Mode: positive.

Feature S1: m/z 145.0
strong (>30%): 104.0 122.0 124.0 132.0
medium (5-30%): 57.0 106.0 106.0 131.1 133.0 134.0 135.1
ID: Likely inorganic or metal-containing ion. tR 11.7 min.

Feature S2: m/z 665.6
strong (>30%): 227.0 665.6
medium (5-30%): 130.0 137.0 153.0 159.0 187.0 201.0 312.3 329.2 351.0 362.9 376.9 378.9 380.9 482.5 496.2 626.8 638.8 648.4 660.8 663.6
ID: Likely inorganic or metal-containing ion. tR 12.0 min.

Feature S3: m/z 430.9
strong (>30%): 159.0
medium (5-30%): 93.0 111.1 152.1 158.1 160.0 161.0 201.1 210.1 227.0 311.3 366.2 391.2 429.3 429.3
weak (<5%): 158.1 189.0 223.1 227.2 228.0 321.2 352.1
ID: Likely inorganic or metal-containing ion. This scan alone may not settle the call. tR 12.0 min.

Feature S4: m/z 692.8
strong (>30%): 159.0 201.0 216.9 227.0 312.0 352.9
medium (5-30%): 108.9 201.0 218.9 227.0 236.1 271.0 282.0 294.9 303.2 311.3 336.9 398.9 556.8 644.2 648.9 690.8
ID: Likely inorganic or metal-containing ion. tR 12.2 min.

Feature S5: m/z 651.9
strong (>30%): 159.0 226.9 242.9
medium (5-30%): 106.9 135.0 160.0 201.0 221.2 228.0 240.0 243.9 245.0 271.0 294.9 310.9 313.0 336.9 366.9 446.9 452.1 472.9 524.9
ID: Likely inorganic or metal-containing ion. tR 12.2 min.

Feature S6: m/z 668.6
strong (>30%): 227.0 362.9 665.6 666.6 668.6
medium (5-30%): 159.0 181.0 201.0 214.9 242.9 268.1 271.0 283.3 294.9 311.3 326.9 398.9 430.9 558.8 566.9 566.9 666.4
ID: Likely inorganic or metal-containing ion. tR 12.3 min.

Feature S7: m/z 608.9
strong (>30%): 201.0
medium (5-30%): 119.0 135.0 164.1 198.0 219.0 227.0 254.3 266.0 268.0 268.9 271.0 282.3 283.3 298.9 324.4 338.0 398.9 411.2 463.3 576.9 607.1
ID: Likely inorganic or metal-containing ion. tR 12.6 min.

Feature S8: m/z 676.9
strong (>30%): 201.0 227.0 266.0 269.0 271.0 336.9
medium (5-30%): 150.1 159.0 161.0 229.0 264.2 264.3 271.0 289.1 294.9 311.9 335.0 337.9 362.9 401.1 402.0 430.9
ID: Likely inorganic or metal-containing ion. tR 12.8 min.

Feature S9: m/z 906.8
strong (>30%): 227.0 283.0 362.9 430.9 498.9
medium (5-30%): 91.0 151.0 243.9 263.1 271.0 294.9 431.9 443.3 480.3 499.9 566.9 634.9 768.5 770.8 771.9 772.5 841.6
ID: Probably not a sample metabolite as such: salt cluster ion, C13H13O26Na14+. This scan alone may not settle the call. tR 13.1 min.

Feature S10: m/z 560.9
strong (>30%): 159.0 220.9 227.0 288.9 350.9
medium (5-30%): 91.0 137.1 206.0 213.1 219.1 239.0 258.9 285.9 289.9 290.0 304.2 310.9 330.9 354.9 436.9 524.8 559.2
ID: Likely inorganic or metal-containing ion. tR 13.2 min.

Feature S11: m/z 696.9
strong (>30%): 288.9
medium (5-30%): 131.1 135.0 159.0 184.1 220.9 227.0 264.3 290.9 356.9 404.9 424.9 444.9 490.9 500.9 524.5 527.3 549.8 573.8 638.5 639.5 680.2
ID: Likely inorganic or metal-containing ion. tR 13.2 min.

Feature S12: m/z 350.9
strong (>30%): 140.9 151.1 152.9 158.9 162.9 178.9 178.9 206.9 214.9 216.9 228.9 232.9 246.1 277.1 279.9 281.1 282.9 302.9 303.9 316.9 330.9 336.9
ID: Likely inorganic or metal-containing ion. tR 13.2 min.

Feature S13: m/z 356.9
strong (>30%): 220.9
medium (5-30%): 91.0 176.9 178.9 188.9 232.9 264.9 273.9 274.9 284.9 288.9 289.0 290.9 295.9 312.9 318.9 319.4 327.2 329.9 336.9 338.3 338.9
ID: Likely inorganic or metal-containing ion. tR 13.2 min.

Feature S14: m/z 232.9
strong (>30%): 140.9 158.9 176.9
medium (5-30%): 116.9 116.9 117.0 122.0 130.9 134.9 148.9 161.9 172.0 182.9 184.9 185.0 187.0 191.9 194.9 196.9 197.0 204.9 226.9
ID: Likely inorganic or metal-containing ion. tR 13.3 min.

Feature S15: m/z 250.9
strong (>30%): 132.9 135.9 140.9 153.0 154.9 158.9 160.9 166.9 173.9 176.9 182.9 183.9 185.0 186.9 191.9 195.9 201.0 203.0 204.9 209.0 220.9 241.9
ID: Likely inorganic or metal-containing ion. tR 13.3 min.

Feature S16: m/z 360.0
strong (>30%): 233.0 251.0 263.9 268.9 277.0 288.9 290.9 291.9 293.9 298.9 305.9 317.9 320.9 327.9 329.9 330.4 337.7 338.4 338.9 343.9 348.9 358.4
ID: Likely inorganic or metal-containing ion. tR 13.4 min.

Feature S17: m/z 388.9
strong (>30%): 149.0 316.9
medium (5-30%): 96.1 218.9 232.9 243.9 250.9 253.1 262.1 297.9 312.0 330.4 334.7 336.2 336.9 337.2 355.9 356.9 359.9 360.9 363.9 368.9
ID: Likely inorganic or metal-containing ion. tR 13.5 min.

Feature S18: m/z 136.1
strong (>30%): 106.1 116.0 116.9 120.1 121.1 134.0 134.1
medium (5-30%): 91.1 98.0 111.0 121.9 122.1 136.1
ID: Ion formula C9H14N+; adduct and structure open. This scan alone may not settle the call. tR 13.5 min.

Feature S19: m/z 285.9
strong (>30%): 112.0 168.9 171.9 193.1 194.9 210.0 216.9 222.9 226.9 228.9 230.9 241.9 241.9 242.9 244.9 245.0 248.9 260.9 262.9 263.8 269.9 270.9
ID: Likely inorganic or metal-containing ion. tR 13.5 min.

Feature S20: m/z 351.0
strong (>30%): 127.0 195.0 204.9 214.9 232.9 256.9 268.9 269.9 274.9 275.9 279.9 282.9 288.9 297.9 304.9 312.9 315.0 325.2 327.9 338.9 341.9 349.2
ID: Likely inorganic or metal-containing ion. tR 13.6 min.

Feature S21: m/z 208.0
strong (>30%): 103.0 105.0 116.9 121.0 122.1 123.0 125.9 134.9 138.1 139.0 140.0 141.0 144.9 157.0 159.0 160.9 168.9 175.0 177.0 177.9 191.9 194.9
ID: Likely inorganic or metal-containing ion. tR 13.7 min.

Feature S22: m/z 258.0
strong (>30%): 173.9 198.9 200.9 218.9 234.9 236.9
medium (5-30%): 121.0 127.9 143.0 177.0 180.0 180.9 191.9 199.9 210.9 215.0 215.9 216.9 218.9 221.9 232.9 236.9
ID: Likely inorganic or metal-containing ion. tR 13.7 min.

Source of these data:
Organism: Homo sapiens
Mass spectrometer: maXis
Run details: extract: ethyl acetate then methanol; clinical group: cystic fibrosis; material: sputum; method: Bruker maXis qTOF, positive mode, LC-MS/MS
Project: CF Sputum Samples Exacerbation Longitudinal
Keywords: cystic fibrosis, sputum
